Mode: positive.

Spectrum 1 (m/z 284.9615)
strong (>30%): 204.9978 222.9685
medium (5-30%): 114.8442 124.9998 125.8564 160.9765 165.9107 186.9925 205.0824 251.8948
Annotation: [M+H]+ of C6H12Cl3O4P, probably Tris(2-chloroethyl) phosphate, O=P(OCCCl)(OCCCl)OCCCl. Likely class: Organic phosphoric acids and derivatives. This scan alone may not settle the call. (p = 0.87). RT 1119 s.
Candidates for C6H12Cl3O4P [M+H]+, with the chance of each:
Tris(2-chloroethyl) phosphate, O=P(OCCCl)(OCCCl)OCCCl (0.87)
other (0.13)

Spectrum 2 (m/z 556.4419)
strong (>30%): 371.2277 [C16H35O9+]
medium (5-30%): 204.9910 205.0001 284.0670 389.4300 391.2843
weak (<5%): 204.9148 205.0179 205.0856 373.3226
Annotation: Ion formula probably C28H62NO9+. (p = 0.65). RT 1068 s.
Candidates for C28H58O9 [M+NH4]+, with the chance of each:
Octaethylene glycol monododecyl ether, CCCCCCCCCCCCOCCOCCOCCOCCOCCOCCOCCOCCO (0.38)
other (0.62)

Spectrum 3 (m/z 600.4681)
strong (>30%): 415.2537 [C18H39O10+]
medium (5-30%): 205.0005 284.0668 371.2261 391.2843 537.5680
weak (<5%): 205.0112 274.2669 335.0472 472.4687
Annotation: Tentatively Polidocanol, CCCCCCCCCCCCOCCOCCOCCOCCOCCOCCOCCOCCOCCO or a related isomer (C30H62O10, [M+NH4]+). (p = 0.65). RT 1066 s.
Candidates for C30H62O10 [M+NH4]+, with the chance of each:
Polidocanol, CCCCCCCCCCCCOCCOCCOCCOCCOCCOCCOCCOCCOCCO (0.43)
other (0.57)

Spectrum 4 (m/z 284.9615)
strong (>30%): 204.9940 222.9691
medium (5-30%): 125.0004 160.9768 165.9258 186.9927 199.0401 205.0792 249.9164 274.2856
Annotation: Composition C6H13Cl3O4P+; not identified further. This scan alone may not settle the call. RT 1051 s.

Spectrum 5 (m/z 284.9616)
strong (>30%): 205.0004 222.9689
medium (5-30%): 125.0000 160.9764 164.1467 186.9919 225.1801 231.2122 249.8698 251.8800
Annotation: Composition C6H13Cl3O4P+; not identified further. This scan alone may not settle the call. RT 1175 s.

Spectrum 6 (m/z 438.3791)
strong (>30%): 239.1486 [C10H23O6+]
medium (5-30%): 204.9898 205.0004 284.0669 329.0069 389.4542
weak (<5%): 133.0856 143.8196 204.9156 205.0171
Annotation: Ion formula probably C23H52NO6+. (p = 0.58). RT 1262 s.

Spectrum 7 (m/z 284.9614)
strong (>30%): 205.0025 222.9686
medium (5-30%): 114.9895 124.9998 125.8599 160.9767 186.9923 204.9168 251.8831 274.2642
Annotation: [M+H]+ of C6H12Cl3O4P, probably Tris(2-chloroethyl) phosphate, O=P(OCCCl)(OCCCl)OCCCl. This scan alone may not settle the call. (p = 0.85). RT 1172 s.
Candidates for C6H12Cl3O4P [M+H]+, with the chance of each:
Tris(2-chloroethyl) phosphate, O=P(OCCCl)(OCCCl)OCCCl (0.85)
other (0.15)

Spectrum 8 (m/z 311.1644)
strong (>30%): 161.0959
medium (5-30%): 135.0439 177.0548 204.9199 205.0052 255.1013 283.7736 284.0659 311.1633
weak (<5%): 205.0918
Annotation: Losses from the precursor: C4H8 to 255.1013. Formula candidates: C20H23O3+ (score 0.73, explains 39%). If C20H23O3+: peaks explained: 255.1013 C16H15O3+, 177.0548 C10H9O3+, 161.0959 C11H13O+, 135.0439 C8H7O2+. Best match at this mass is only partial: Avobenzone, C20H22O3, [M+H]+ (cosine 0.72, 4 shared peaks). RT 1296 s.

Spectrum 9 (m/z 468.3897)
strong (>30%): 283.1751 [C12H27O7+]
medium (5-30%): 204.9976 284.0660 391.2843
weak (<5%): 125.8573 143.8155 329.0120 373.3041 385.6553 389.4651
Annotation: Ion formula probably C24H54NO7+. (p = 0.53). RT 1095 s.

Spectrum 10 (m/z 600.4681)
strong (>30%): 415.2532 [C18H39O10+]
medium (5-30%): 204.9872 204.9970 284.0667 389.4806 391.2843
weak (<5%): 205.0134 205.0818 373.2946 472.4552
Annotation: Likely Polidocanol, CCCCCCCCCCCCOCCOCCOCCOCCOCCOCCOCCOCCOCCO or a close isomer (C30H62O10, [M+NH4]+). (p = 0.79). RT 1064 s.
Candidates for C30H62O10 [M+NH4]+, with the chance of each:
Polidocanol, CCCCCCCCCCCCOCCOCCOCCOCCOCCOCCOCCOCCOCCO (0.34)
other (0.66)

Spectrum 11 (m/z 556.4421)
strong (>30%): 371.2280 [C16H35O9+]
medium (5-30%): 205.0003 284.0669 391.2843
weak (<5%): 177.1125 205.0222 329.0074 373.2915 389.4432 418.5042
Annotation: C28H62NO9+; most likely C28H58O9 as [M+NH4]+. No structure assigned. (p = 0.90). RT 1083 s.
Candidates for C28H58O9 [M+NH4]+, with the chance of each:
Octaethylene glycol monododecyl ether, CCCCCCCCCCCCOCCOCCOCCOCCOCCOCCOCCOCCO (0.49)
CC(C)CC(C)CC(CC(C)C)OCCOCCOCCOCCOCCOCCOCCOCCO (0.03)
other (0.48)

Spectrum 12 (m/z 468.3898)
strong (>30%): 283.1754 [C12H27O7+]
medium (5-30%): 204.9974 284.0677 391.2843
weak (<5%): 204.9127 204.9746 205.0111 373.3100 389.4202 389.4579
Annotation: Ion formula probably C24H54NO7+. (p = 0.55). RT 1100 s.
Candidates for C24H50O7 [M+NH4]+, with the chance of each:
Hexaethylene glycol monododecyl ether, CCCCCCCCCCCCOCCOCCOCCOCCOCCOCCO (0.15)
CC(C)CC(C)CC(OCCOCCOCCOCCOCCOCCO)C(C)(C)C (0.04)
other (0.81)

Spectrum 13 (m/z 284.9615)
strong (>30%): 205.0055 222.9686
medium (5-30%): 125.0001 160.9761 186.9924 199.0278 [C6H13ClO3P+ loss of Cl2O] 232.9127 251.8924 264.0375 274.2869
Annotation: [M+H]+ of C6H12Cl3O4P, probably Tris(2-chloroethyl) phosphate, O=P(OCCCl)(OCCCl)OCCCl. This scan alone may not settle the call. (p = 0.85). RT 1277 s.
Candidates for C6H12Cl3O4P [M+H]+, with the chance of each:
Tris(2-chloroethyl) phosphate, O=P(OCCCl)(OCCCl)OCCCl (0.85)
other (0.15)

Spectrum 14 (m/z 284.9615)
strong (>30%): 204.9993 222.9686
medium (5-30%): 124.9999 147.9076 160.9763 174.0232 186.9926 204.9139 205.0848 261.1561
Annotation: Likely Tris(2-chloroethyl) phosphate, O=P(OCCCl)(OCCCl)OCCCl or a close isomer (C6H12Cl3O4P, [M+H]+). (p = 0.76). RT 1156 s.
Candidates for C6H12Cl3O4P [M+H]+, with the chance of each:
Tris(2-chloroethyl) phosphate, O=P(OCCCl)(OCCCl)OCCCl (0.46)
other (0.54)

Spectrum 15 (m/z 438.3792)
strong (>30%): 239.1485 [C10H23O6+]
medium (5-30%): 118.1138 204.9820 204.9906 205.0002 274.2593 284.0659 302.3700 389.4520
weak (<5%): 335.0351
Annotation: Ion formula probably C23H52NO6+. (p = 0.53). RT 1259 s.
Candidates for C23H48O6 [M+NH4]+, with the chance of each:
2-[2-[2-[2-(2-tridecoxyethoxy)ethoxy]ethoxy]ethoxy]ethanol, CCCCCCCCCCCCCOCCOCCOCCOCCOCCO (0.12)
other (0.88)

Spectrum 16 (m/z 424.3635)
strong (>30%): 239.1490 [C10H23O6+]
medium (5-30%): 204.9110 204.9944 284.0672 389.4348 391.2843
weak (<5%): 269.7745 320.7906 328.9910 373.3007
Annotation: Likely Laureth-5, CCCCCCCCCCCCOCCOCCOCCOCCOCCO or a close isomer (C22H46O6, [M+NH4]+). (p = 0.81). RT 1100 s.
Candidates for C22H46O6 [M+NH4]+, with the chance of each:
Laureth-5, CCCCCCCCCCCCOCCOCCOCCOCCOCCO (0.81)
other (0.19)

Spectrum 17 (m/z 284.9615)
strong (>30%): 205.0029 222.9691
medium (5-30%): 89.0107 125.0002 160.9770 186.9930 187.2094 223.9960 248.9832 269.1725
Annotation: Composition C6H13Cl3O4P+; not identified further. RT 1167 s.

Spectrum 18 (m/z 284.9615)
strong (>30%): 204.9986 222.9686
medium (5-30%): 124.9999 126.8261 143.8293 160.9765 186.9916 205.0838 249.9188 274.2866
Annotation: [M+H]+ of C6H12Cl3O4P, probably Tris(2-chloroethyl) phosphate, O=P(OCCCl)(OCCCl)OCCCl. This scan alone may not settle the call. (p = 0.87). RT 1284 s.
Candidates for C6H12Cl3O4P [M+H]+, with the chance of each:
Tris(2-chloroethyl) phosphate, O=P(OCCCl)(OCCCl)OCCCl (0.87)
other (0.13)

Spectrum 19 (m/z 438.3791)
strong (>30%): 239.1486 [C10H23O6+]
medium (5-30%): 204.9959 205.0048 205.0894 284.0659 389.4317
weak (<5%): 204.9199 249.9086 254.0076 405.3804
Annotation: Ion formula probably C23H52NO6+. (p = 0.58). RT 1264 s.

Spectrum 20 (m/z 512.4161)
strong (>30%): 327.2020 [C14H31O8+]
medium (5-30%): 205.0032 284.0676 391.2843
weak (<5%): 204.9182 274.2440 328.9758 389.4601 418.4879 472.4305
Annotation: C26H58NO8+; most likely C26H54O8 as [M+NH4]+. No structure assigned. (p = 0.83). RT 1076 s.
Candidates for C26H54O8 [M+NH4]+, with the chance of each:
Dodecylheptaglycol, CCCCCCCCCCCCOCCOCCOCCOCCOCCOCCOCCO (0.48)
CCCCCCCC(CCCC)OCCOCCOCCOCCOCCOCCOCCO (0.03)
other (0.49)

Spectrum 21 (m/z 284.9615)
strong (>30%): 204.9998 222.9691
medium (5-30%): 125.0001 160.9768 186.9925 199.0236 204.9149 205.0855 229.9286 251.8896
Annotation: Composition C6H13Cl3O4P+; not identified further. This scan alone may not settle the call. RT 1159 s.

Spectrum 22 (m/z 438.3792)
strong (>30%): 239.1485 [C10H23O6+]
medium (5-30%): 204.9906 205.0001 205.0849 249.8959 284.0669
weak (<5%): 302.3701 373.2995 389.4669 414.2836
Annotation: Ion formula probably C23H52NO6+. (p = 0.53). RT 1257 s.
Candidates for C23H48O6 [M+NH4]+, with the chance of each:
2-[2-[2-[2-(2-tridecoxyethoxy)ethoxy]ethoxy]ethoxy]ethanol, CCCCCCCCCCCCCOCCOCCOCCOCCOCCO (0.12)
other (0.88)

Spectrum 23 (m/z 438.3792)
strong (>30%): 205.0027 239.1486 [C10H23O6+]
medium (5-30%): 143.8211 204.9161 204.9934 249.9034 284.0663 373.3124 389.4461 391.2828
Annotation: Ion formula probably C23H52NO6+. (p = 0.53). RT 1268 s.

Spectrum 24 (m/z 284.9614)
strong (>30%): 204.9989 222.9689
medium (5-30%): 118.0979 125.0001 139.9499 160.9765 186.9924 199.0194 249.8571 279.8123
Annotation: Composition C6H13Cl3O4P+; not identified further. RT 1117 s.

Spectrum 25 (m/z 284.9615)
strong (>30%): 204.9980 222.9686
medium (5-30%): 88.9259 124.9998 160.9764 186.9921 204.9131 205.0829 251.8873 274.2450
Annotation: [M+H]+ of C6H12Cl3O4P, probably Tris(2-chloroethyl) phosphate, O=P(OCCCl)(OCCCl)OCCCl. This scan alone may not settle the call. (p = 0.87). RT 1122 s.
Candidates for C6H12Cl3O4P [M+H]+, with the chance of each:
Tris(2-chloroethyl) phosphate, O=P(OCCCl)(OCCCl)OCCCl (0.87)
other (0.13)

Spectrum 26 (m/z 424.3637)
strong (>30%): 239.1493 [C10H23O6+]
medium (5-30%): 204.9134 204.9985 205.0829 284.0673 335.0401 389.4716 391.2843 418.5093
weak (<5%): 320.7043
Annotation: Likely Laureth-5, CCCCCCCCCCCCOCCOCCOCCOCCOCCO or a close isomer (C22H46O6, [M+NH4]+). (p = 0.79). RT 1103 s.
Candidates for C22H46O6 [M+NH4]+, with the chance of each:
Laureth-5, CCCCCCCCCCCCOCCOCCOCCOCCOCCO (0.79)
other (0.21)

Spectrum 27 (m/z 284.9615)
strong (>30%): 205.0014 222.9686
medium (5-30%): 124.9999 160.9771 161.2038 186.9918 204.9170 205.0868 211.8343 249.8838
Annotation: [M+H]+ of C6H12Cl3O4P, probably Tris(2-chloroethyl) phosphate, O=P(OCCCl)(OCCCl)OCCCl. This scan alone may not settle the call. (p = 0.85). RT 1183 s.
Candidates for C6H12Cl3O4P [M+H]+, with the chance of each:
Tris(2-chloroethyl) phosphate, O=P(OCCCl)(OCCCl)OCCCl (0.85)
other (0.15)

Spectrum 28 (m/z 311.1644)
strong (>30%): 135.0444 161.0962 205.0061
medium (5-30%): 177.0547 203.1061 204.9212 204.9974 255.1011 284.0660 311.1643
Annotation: Losses from the precursor: C4H8 to 255.1011. RT 1292 s.

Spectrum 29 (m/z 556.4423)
strong (>30%): 371.2285 [C16H35O9+]
medium (5-30%): 205.0015 284.0675 391.2843
weak (<5%): 204.9923 249.8924 274.2569 327.2020 389.4801 537.5400
Annotation: C28H62NO9+; most likely C28H58O9 as [M+NH4]+. No structure assigned. Likely class: Organooxygen compounds. (p = 0.90). RT 1076 s.
Candidates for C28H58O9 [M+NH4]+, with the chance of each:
Octaethylene glycol monododecyl ether, CCCCCCCCCCCCOCCOCCOCCOCCOCCOCCOCCOCCO (0.49)
CC(C)CC(C)CC(CC(C)C)OCCOCCOCCOCCOCCOCCOCCOCCO (0.05)
other (0.46)

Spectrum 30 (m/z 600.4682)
strong (>30%): 415.2536 [C18H39O10+]
medium (5-30%): 204.9988 284.0660 389.4635 391.2843
weak (<5%): 204.9145 205.0830 329.0048 371.2247 472.4826
Annotation: Tentatively Polidocanol, CCCCCCCCCCCCOCCOCCOCCOCCOCCOCCOCCOCCOCCO or a related isomer (C30H62O10, [M+NH4]+). (p = 0.65). RT 1068 s.
Candidates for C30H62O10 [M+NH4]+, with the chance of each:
Polidocanol, CCCCCCCCCCCCOCCOCCOCCOCCOCCOCCOCCOCCOCCO (0.43)
other (0.57)

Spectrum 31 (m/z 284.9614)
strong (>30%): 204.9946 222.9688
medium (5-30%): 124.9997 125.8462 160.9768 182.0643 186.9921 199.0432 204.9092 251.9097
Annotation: [M+H]+ of C6H12Cl3O4P, probably Tris(2-chloroethyl) phosphate, O=P(OCCCl)(OCCCl)OCCCl. Likely class: Organic phosphoric acids and derivatives. This scan alone may not settle the call. (p = 0.87). RT 1111 s.
Candidates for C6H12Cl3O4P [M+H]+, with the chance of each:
Tris(2-chloroethyl) phosphate, O=P(OCCCl)(OCCCl)OCCCl (0.87)
other (0.13)

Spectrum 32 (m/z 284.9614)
strong (>30%): 160.9766 205.0053 222.9685
medium (5-30%): 86.9971 124.9995 186.9925 196.9212 204.9957 [C6H12Cl3O+ loss of HPO3] 205.0190 247.1130
Annotation: Likely Tris(2-chloroethyl) phosphate, O=P(OCCCl)(OCCCl)OCCCl or a close isomer (C6H12Cl3O4P, [M+H]+). Likely class: Organic phosphoric acids and derivatives. (p = 0.74). RT 1279 s.
Candidates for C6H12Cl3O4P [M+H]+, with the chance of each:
Tris(2-chloroethyl) phosphate, O=P(OCCCl)(OCCCl)OCCCl (0.45)
other (0.55)

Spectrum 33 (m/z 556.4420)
strong (>30%): 371.2275 [C16H35O9+]
medium (5-30%): 205.0027 284.0665 391.2843
weak (<5%): 204.9950 205.0881 274.2864 328.9960 389.4576 472.4986
Annotation: C28H62NO9+; most likely C28H58O9 as [M+NH4]+. No structure assigned. (p = 0.90). RT 1070 s.
Candidates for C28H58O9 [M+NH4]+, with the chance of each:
Octaethylene glycol monododecyl ether, CCCCCCCCCCCCOCCOCCOCCOCCOCCOCCOCCOCCO (0.49)
other (0.51)

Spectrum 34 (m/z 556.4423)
strong (>30%): 371.2284 [C16H35O9+]
medium (5-30%): 204.9912 204.9998 284.0670 391.2843
weak (<5%): 274.2538 302.3622 389.4643 418.4934 472.4405
Annotation: C28H62NO9+; most likely C28H58O9 as [M+NH4]+. No structure assigned. (p = 0.90). RT 1079 s.
Candidates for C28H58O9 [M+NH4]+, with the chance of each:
Octaethylene glycol monododecyl ether, CCCCCCCCCCCCOCCOCCOCCOCCOCCOCCOCCOCCO (0.49)
other (0.51)

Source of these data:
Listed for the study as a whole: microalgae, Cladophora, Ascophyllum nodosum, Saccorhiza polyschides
MS platform: LTQ Orbitrap
Preparation in this study: Cultures with HP-20 resin, cells and resin extracted with ethyl acetate, dissolved in methanol at 1 mg/mL; ACE C18 column, water/acetonitrile with 0.1% formic acid gradient, LTQ Orbitrap, positive ESI, data-dependent MS/MS.
Sample metadata: extract: ethyl acetate; material: microalgal culture extract; strain: CCAP 849-6
Dataset: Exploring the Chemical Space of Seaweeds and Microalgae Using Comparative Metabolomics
